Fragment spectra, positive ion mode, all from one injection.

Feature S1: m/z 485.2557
120.080; 312 "C8H10N+" / 129.065; 132 "C5H9N2O2+" / 132.101; 411 "C6H14NO2+" / 147.076; 152 "C5H11N2O3+" / 183.149; 44 "C10H19N2O+" / 197.128; 999 "C10H17N2O2+" / 198.132; 89 / 213.123; 51 "C10H17N2O3+" / 217.134; 323 "C13H17N2O+" / 218.135; 48 / 225.123; 194 "C11H17N2O3+" / 227.104; 48 / 243.134; 880 / 244.130; 523 / 245.129; 391 / 246.131; 52 / 341.182; 409 / 342.184; 73
Best ion formula, uncertain: C22H37N4O8+. Another ion of the same compound would help confirm this. Estimated probability 0.64. tR 3.6 min.

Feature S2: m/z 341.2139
110.070; 232 "C5H8N3+" / 115.085; 192 "C5H11N2O+" / 116.070; 931 "C5H10NO2+" / 120.081; 218 "C8H10N+" / 129.102; 425 "C6H13N2O+" / 147.111; 251 "C6H15N2O2+" / 169.133; 980 "C9H17N2O+" / 183.148; 192 "C10H19N2O+" / 197.129; 560 "C10H17N2O2+" / 201.122; 403 "C9H17N2O3+" / 211.144; 263 "C11H19N2O2+" / 226.119; 552 / 226.155; 256 "C11H20N3O2+" / 244.165; 280 "C11H22N3O3+ (loss of C5H7NO)" / 265.116; 260 / 275.171; 191 / 285.177; 461 "C14H25N2O4+ (loss of C2H4N2)" / 341.217; 999 "C16H29N4O4+ (precursor)"
C16H29N4O4+; most likely C16H28N4O4 as [M+H]+. No structure assigned. This scan alone may not settle the call. Estimated probability 0.84. tR 3.7 min.
Structure candidates for C16H28N4O4 [M+H]+, most likely first: Pro-Lys-Pro, NCCCCC(NC(=O)C1CCCN1)C(=O)N1CCCC1C(=O)O, p=36% | prolylprolyllysine, NCCCCC(NC(=O)C1CCCN1C(=O)C1CCCN1)C(=O)O, p=4% | something else, p=60%

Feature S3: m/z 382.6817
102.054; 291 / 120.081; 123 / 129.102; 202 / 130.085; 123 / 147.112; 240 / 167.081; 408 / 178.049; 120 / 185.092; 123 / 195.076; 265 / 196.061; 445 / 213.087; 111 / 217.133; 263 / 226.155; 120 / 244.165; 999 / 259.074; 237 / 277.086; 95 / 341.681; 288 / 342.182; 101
By mass alone: 102.054 C4H8NO2+. tR 3.7 min.

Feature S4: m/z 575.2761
98.059; 80 "C5H8NO+" / 120.080; 655 "C8H10N+" / 126.054; 135 "C6H8NO2+" / 198.124; 82 / 216.097; 102 "C8H14N3O4+" / 217.082; 89 / 217.133; 887 "C13H17N2O+" / 218.137; 130 / 226.119; 330 "C10H16N3O3+" / 229.154; 111 "C11H21N2O3+" / 234.108; 111 "C8H16N3O5+" / 245.128; 728 / 246.132; 102 / 331.161; 719 / 332.164; 87 / 428.214; 999 / 429.216; 191 / 575.281; 828 "C27H39N6O8+ (precursor)"
Likely NC(=O)CCC(NC(=O)C1CCCN1C(=O)C1CCCN1C(=O)C(N)Cc1ccccc1)C(=O)NC(CO)C(=O)O or a close isomer (C27H38N6O8, [M+H]+). Class: Polypeptides. Estimated probability 0.76. tR 3.7 min.
Structure candidates for C27H38N6O8 [M+H]+, most likely first: NC(=O)CCC(NC(=O)C1CCCN1C(=O)C1CCCN1C(=O)C(N)Cc1ccccc1)C(=O)NC(CO)C(=O)O, p=76% | something else, p=24%

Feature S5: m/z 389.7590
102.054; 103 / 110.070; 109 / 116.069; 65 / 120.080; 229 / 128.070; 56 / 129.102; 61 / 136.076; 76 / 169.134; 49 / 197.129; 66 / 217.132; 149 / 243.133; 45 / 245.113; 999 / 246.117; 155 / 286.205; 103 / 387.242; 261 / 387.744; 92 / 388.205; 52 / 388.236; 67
By mass alone: 116.069 C5H10NO2+, 102.054 C4H8NO2+. tR 3.7 min.

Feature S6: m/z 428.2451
102.054; 67 "C4H8NO2+" / 110.070; 144 "C5H8N3+" / 116.069; 203 "C5H10NO2+" / 129.065; 218 "C5H9N2O2+" / 129.102; 144 "C6H13N2O+" / 130.048; 68 / 132.101; 408 "C6H14NO2+" / 155.118; 80 "C8H15N2O+" / 169.134; 151 "C9H17N2O+" / 171.149; 97 "C9H19N2O+" / 183.112; 67 "C9H15N2O2+" / 185.128; 68 "C9H17N2O2+" / 197.128; 999 "C10H17N2O2+" / 198.132; 135 / 199.143; 89 "C10H19N2O2+" / 229.155; 72 / 243.134; 506 / 244.135; 68
C19H34N5O6+; most likely C19H33N5O6 as [M+H]+. No structure assigned. This scan alone may not settle the call. Estimated probability 0.80. tR 3.8 min.

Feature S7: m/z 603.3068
130.049; 25 / 136.075; 119 "C8H10NO+" / 147.076; 191 "C5H11N2O3+" / 169.133; 129 "C9H17N2O+" / 197.128; 222 "C10H17N2O2+" / 198.131; 26 / 227.103; 54 / 233.128; 56 "C13H17N2O2+" / 244.129; 999 / 245.132; 114 / 261.124; 49 / 331.161; 28 / 360.191; 60 / 407.192; 90 / 408.195; 20 / 504.244; 54 "C24H34N5O7+ (loss of C5H9NO)" / 603.312; 415 "C29H43N6O8+ (precursor)"
Likely CC(C)C(N)C(=O)N1CCCC1C(=O)NC(Cc1ccc(O)cc1)C(=O)N1CCCC1C(=O)NC(CCC(N)=O)C(=O)O or a close isomer (C29H42N6O8, [M+H]+). Class: Polypeptides. Estimated probability 0.78. tR 3.8 min.
Structure candidates for C29H42N6O8 [M+H]+, most likely first: CC(C)C(N)C(=O)N1CCCC1C(=O)NC(Cc1ccc(O)cc1)C(=O)N1CCCC1C(=O)NC(CCC(N)=O)C(=O)O, p=78% | something else, p=22%

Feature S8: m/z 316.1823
102.054; 32 / 110.070; 57 "C5H8N3+" / 116.070; 999 "C5H10NO2+" / 117.072; 57 / 120.080; 54 "C8H10N+" / 127.086; 31 / 128.106; 129 "C7H14NO+" / 129.102; 38 / 130.049; 47 "C5H8NO3+" / 132.101; 83 "C6H14NO2+" / 159.114; 40 "C7H15N2O2+" / 173.128; 886 "C8H17N2O2+" / 174.132; 65 / 197.128; 60 "C10H17N2O2+" / 201.124; 31 / 243.134; 44 "C11H19N2O4+ (loss of C3H7NO)" / 268.061; 44 / 314.066; 37
C14H26N3O5+; most likely C14H25N3O5 as [M+H]+. No structure assigned. Class: Carboxylic acids and derivatives. Estimated probability 0.96. tR 3.9 min.
Structure candidates for C14H25N3O5 [M+H]+, most likely first: Thr-Val-Pro, CC(C)C(NC(=O)C(N)C(C)O)C(=O)N1CCCC1C(=O)O, p=13% | Ser-Ile-Pro, CCC(C)C(NC(=O)C(N)CO)C(=O)N1CCCC1C(=O)O, p=8% | Ser-Leu-Pro, CC(C)CC(NC(=O)C(N)CO)C(=O)N1CCCC1C(=O)O, p=4% | something else, p=75%

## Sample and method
Organism: Photorhabdus or Xenorhabdus
Mass spectrometer: impact
Preparation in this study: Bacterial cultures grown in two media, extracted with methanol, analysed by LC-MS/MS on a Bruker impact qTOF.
Extract: methanol
Material: bacterial culture extract
Method: Bruker impact qTOF LC-MS/MS
Study: PhotoXeno Thai screen
Tags: Thailand, Bacteria, Xenorhabdus, Photorhabdus
